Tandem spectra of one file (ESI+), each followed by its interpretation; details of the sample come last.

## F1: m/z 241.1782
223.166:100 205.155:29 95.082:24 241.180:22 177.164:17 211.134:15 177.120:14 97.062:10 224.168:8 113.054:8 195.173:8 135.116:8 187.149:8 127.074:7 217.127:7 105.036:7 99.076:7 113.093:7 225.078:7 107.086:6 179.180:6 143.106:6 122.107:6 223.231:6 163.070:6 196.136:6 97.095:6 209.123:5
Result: Best ion formula, uncertain: C14H25O3+. tR 300 s.

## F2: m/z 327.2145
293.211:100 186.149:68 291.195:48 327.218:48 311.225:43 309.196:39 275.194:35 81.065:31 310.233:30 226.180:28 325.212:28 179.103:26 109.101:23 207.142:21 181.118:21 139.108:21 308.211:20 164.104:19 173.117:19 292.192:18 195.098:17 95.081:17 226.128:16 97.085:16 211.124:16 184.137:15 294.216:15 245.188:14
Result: Composition C18H31O5+; not identified further. A better scan would help confirm this. Much of the strong signal is not assigned to this ion. tR 301 s.

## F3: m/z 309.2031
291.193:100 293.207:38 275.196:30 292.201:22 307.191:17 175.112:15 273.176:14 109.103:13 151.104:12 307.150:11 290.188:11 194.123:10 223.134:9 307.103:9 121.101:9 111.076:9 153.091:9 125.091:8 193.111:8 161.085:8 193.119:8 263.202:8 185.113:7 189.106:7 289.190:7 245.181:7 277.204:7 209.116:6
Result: Precursor loses H2O to 291.193. No confident formula. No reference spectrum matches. tR 302 s.

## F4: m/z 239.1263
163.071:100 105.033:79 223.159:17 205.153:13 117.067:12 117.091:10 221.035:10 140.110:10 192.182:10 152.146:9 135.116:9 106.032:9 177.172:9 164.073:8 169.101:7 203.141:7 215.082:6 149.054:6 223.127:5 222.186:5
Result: Composition C13H19O4+; not identified further. A better scan would help confirm this. Much of the strong signal is not assigned to this ion. tR 302 s.

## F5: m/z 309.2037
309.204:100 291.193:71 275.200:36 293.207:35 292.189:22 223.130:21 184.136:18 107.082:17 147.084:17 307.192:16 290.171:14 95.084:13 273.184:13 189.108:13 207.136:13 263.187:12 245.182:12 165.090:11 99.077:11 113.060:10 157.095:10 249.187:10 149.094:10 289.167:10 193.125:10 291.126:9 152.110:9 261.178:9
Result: Best ion formula, uncertain: C18H29O4+. A better scan would help confirm this. tR 303 s.

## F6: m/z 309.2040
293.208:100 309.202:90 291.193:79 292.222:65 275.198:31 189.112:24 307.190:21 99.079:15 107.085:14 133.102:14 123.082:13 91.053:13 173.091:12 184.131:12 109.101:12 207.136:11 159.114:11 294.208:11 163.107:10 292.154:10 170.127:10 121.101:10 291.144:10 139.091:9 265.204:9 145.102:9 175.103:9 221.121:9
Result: Precursor loses H2O to 291.193. By mass alone: 145.102 C11H13+. No confident formula. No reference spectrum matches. tR 305 s.

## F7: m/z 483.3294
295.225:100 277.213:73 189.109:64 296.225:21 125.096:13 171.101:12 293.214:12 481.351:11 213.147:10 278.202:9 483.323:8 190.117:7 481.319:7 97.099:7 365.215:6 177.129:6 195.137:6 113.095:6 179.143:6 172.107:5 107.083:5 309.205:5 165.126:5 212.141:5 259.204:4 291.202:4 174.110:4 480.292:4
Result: Best ion formula, uncertain: C27H47O7+. The call may need more than this one scan. Much of the strong signal is not assigned to this ion. tR 306 s.

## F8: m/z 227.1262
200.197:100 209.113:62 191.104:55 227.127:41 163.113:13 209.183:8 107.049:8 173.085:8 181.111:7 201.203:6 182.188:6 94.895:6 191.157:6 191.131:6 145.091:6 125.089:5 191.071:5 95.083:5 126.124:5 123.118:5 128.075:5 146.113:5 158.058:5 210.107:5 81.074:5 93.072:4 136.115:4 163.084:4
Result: Best ion formula, uncertain: C12H19O4+. A better scan would help confirm this. tR 306 s.

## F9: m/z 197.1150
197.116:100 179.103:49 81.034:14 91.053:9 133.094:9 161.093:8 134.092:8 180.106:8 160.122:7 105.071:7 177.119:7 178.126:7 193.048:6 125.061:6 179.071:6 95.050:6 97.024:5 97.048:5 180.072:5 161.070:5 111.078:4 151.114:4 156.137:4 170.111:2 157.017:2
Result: Composition C11H17O3+; not identified further. A better scan would help confirm this. tR 306 s.

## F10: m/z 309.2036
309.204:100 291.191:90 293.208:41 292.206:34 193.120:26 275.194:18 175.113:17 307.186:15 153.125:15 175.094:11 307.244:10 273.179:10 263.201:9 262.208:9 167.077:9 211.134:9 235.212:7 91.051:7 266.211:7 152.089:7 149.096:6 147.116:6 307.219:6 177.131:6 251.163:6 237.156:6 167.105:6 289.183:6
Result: Composition C18H29O4+; not identified further. A better scan would help confirm this. tR 307 s.

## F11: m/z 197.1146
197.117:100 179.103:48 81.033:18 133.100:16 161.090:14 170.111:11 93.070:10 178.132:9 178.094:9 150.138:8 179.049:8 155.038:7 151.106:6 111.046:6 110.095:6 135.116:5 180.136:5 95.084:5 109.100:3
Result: Composition C11H17O3+; not identified further. A better scan would help confirm this. tR 308 s.

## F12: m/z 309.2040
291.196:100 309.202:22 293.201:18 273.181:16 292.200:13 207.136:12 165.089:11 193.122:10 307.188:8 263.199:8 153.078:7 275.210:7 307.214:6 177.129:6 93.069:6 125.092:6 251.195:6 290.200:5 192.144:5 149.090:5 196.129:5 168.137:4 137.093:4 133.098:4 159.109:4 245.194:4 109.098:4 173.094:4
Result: Best ion formula, uncertain: C18H29O4+. A better scan would help confirm this. tR 313 s.
Annotated peaks: 291.196 = C18H27O3+; 263.199 = C17H27O2+; 207.136 = C13H19O2+; 193.122 = C12H17O2+; 177.129 = C12H17O+; 93.069 = C7H9+

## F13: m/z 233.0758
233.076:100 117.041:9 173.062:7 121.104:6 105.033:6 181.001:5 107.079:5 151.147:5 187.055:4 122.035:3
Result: Best ion formula, uncertain: C11H14NaO4+. Another ion of the same compound would help confirm this. tR 313 s.

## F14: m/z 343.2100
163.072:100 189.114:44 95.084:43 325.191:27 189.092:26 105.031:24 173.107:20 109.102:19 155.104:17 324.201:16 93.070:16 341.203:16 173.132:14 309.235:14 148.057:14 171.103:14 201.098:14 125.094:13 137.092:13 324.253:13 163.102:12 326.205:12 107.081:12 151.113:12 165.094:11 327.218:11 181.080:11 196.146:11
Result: Best ion formula, uncertain: C13H31N2O8+. The call may need more than this one scan. tR 313 s.

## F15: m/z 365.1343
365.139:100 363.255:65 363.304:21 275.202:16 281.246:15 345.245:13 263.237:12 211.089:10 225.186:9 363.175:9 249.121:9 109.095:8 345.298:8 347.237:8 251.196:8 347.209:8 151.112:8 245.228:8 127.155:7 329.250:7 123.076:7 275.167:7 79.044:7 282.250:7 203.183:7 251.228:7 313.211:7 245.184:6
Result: Composition C20H22NaO5+; not identified further. Another ion of the same compound would help confirm this. tR 313 s.

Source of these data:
Organism or sample type: Homo sapiens
MS platform: maXis
Run details: material: skin swab; clinical group: deceased; method: reverse phase C18, positive ESI, maXis II; treatment: decomposition of donor body outdoors; extract: 80% methanol
Title: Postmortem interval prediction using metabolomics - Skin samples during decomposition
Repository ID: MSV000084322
